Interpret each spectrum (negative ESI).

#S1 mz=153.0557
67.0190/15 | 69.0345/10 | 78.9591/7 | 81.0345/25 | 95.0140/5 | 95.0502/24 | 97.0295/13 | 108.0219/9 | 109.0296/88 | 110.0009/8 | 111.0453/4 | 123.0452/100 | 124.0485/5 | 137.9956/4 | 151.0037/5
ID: [M-H]- of C8H10O3; best candidate, uncertain: Hydroxytyrosol, OCCc1ccc(O)c(O)c1. Likely class: Phenols. CE 27.5.
Annotated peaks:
  67.0190 = C4H3O- (loss of C4H6O2)
  69.0345 = C4H5O- (loss of C4H4O2)
  81.0345 = C5H5O- (loss of C3H4O2)
  95.0140 = C5H3O2- (loss of C3H6O)
  95.0502 = C6H7O- (loss of C2H2O2)
  97.0295 = C5H5O2- (loss of C3H4O)
  109.0296 = C6H5O2- (loss of C2H4O)
  111.0453 = C6H7O2- (loss of C2H2O)
  123.0452 = C7H7O2- (loss of CH2O)
Structure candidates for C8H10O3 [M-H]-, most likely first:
  0.65 Hydroxytyrosol, OCCc1ccc(O)c(O)c1
  0.06 5-hydroxy-2-oxabicyclo[3.3.1]non-7-en-6-one, O=C1C=CC2CC1(O)CCO2
  0.04 4-hydroxy-4-(2-hydroxyethyl)cyclohexa-2,5-dien-1-one, O=C1C=CC(O)(CCO)C=C1
  0.25 none of these

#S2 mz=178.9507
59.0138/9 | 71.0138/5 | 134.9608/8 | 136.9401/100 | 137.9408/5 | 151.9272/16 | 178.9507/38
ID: Likely inorganic or metal-containing ion. CE 27.5.

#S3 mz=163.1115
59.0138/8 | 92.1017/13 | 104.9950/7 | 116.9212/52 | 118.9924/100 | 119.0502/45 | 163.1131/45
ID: Likely formula C11H16O ([M-H]-, ion C11H15O-). Some main peaks are unassigned, so the spectrum may be mixed. CE 27.5.

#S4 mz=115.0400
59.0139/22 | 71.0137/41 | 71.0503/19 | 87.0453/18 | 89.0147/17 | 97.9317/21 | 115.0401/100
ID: Ion formula probably C5H7O3-. This spectrum alone may not be enough to confirm it. CE 27.5.
Annotated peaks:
  59.0139 = C2H3O2- (loss of C3H4O)
  71.0137 = C3H3O2- (loss of C2H4O)
  71.0503 = C4H7O- (loss of CO2)
  87.0453 = C4H7O2- (loss of CO)
  115.0401 = C5H7O3- (precursor)

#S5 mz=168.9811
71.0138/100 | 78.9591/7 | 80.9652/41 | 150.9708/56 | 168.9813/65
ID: [M-H]- of C3H6O6S, probably 3-sulfolactic acid, O=C(O)C(O)CS(=O)(=O)O. CE 27.5.
Annotated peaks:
  71.0138 = C3H3O2- (loss of H2O4S)
  80.9652 = HO3S- (loss of C3H4O3)
  150.9708 = C3H3O5S- (loss of H2O)
  168.9813 = C3H5O6S- (precursor)
Structure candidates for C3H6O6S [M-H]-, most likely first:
  0.77 3-sulfolactic acid, O=C(O)C(O)CS(=O)(=O)O
  0.23 none of these

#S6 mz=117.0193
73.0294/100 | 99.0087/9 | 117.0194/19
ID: [M-H]- of C4H6O4, probably Succinic acid, O=C(O)CCC(=O)O. CE 27.5.
Annotated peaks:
  73.0294 = C3H5O2- (loss of CO2)
  99.0087 = C4H3O3- (loss of H2O)
  117.0194 = C4H5O4- (precursor)
Structure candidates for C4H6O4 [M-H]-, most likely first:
  0.73 Succinic acid, O=C(O)CCC(=O)O
  0.27 none of these

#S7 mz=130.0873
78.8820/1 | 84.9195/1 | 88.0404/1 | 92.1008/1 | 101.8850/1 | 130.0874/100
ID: Likely formula C6H13NO2 ([M-H]-, ion C6H12NO2-). CE 27.5.

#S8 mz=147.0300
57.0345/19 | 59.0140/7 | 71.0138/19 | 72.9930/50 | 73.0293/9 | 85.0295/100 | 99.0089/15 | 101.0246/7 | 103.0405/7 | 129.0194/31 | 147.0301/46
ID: Ion formula probably C5H7O5-. This spectrum alone may not be enough to confirm it. CE 27.5.
Annotated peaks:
  57.0345 = C3H5O- (loss of C2H2O4)
  59.0140 = C2H3O2- (loss of C3H4O3)
  71.0138 = C3H3O2- (loss of C2H4O3)
  72.9930 = C2HO3- (loss of C3H6O2)
  73.0293 = C3H5O2- (loss of C2H2O3)
  85.0295 = C4H5O2- (loss of CH2O3)
  99.0089 = C4H3O3- (loss of CH4O2)
  101.0246 = C4H5O3- (loss of CH2O2)
  103.0405 = C4H7O3- (loss of CO2)
  129.0194 = C5H5O4- (loss of H2O)
  147.0301 = C5H7O5- (precursor)

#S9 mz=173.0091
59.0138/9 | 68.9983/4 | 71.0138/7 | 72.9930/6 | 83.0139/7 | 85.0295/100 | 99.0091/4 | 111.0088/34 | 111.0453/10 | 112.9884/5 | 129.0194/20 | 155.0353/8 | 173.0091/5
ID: [M-H]- of C6H6O6, probably Aconitic acid, O=C(O)C=C(CC(=O)O)C(=O)O. Likely class: Carboxylic acids and derivatives. CE 27.5.
Annotated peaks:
  59.0138 = C2H3O2- acetate or sugar cross-ring ion
  68.9983 = C3HO2-
  71.0138 = C3H3O2-
  72.9930 = C2HO3-
  83.0139 = C4H3O2- (loss of C2H2O4)
  85.0295 = C4H5O2- (loss of C2O4)
  99.0091 = C4H3O3- (loss of C2H2O3)
  111.0088 = C5H3O3- (loss of CH2O3)
  112.9884 = C4HO4- (loss of C2H4O2)
  129.0194 = C5H5O4- (loss of CO2)
  173.0091 = C6H5O6- (precursor)
Structure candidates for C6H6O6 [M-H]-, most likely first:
  0.84 Aconitic acid, O=C(O)C=C(CC(=O)O)C(=O)O
  0.16 none of these

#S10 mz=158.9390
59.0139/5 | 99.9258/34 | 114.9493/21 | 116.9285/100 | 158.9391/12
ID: Likely inorganic or metal-containing ion. CE 27.5.

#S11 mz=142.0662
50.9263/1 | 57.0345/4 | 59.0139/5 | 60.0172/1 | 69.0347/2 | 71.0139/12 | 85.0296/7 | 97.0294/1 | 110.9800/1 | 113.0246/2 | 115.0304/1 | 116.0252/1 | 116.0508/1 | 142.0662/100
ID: Likely formula C10H9N ([M-H]-, ion C10H8N-). CE 27.5.

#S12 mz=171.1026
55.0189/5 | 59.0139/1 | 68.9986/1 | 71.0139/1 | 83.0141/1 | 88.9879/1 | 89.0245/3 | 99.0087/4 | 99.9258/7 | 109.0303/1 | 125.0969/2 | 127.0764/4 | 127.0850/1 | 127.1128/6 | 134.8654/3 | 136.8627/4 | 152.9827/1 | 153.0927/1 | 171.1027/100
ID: Ion formula C9H15O3-; adduct and structure open. CE 27.5.
Annotated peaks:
  55.0189 = C3H3O-
  59.0139 = C2H3O2-
  68.9986 = C3HO2-
  71.0139 = C3H3O2-
  83.0141 = C4H3O2- (loss of C5H12O)
  89.0245 = C3H5O3- (loss of C6H10)
  99.0087 = C4H3O3- (loss of C5H12)
  109.0303 = C6H5O2- (loss of C3H10O)
  125.0969 = C8H13O- (loss of CH2O2)
  127.0764 = C7H11O2- (loss of C2H4O)
  127.1128 = C8H15O- (loss of CO2)
  153.0927 = C9H13O2- (loss of H2O)
  171.1027 = C9H15O3- (precursor)

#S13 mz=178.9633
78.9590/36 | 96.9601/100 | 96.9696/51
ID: Likely inorganic or metal-containing ion. CE 27.5.

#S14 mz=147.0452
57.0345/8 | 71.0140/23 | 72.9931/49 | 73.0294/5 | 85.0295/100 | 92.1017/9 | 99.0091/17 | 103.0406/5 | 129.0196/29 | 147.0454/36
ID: Ion formula C9H7O2-; adduct and structure open. CE 27.5.

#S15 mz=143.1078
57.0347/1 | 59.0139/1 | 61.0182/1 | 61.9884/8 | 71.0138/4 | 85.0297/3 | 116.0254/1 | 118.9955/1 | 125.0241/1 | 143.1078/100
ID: Ion formula C8H15O2-; adduct and structure open. CE 27.5.

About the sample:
Species named by the depositors: Alsophila spinulosa
MS platform: Q Exactive
Title: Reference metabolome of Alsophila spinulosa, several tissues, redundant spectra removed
